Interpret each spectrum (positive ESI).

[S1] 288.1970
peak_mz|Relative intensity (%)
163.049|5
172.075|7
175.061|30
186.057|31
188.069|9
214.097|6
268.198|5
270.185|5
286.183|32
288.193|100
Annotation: Composition C18H26NO2+; not identified further. Retention 498 s.

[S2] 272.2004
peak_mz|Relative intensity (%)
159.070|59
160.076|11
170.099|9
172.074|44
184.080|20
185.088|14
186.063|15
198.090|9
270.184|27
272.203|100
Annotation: Composition C18H26NO+; not identified further. Retention 500 s.

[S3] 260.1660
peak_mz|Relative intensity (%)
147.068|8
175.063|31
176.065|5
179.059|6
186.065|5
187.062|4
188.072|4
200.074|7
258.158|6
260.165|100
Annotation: Tentatively 2-heptyl-3-hydroxy-4(1H)-Quinolone, CCCCCCCc1nc2ccccc2c(O)c1O (C16H21NO2, [M+H]+). (p = 0.67). Retention 515 s.
Candidates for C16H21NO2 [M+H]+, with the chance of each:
- 2-heptyl-3-hydroxy-4(1H)-Quinolone, CCCCCCCc1nc2ccccc2c(O)c1O (67%)
- none of these (33%)
Peak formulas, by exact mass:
- 188.072 C11H10NO2+ loss of C5H12

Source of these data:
Source: Pseudomonas aeruginosa
Instrument: microTOF LC
Study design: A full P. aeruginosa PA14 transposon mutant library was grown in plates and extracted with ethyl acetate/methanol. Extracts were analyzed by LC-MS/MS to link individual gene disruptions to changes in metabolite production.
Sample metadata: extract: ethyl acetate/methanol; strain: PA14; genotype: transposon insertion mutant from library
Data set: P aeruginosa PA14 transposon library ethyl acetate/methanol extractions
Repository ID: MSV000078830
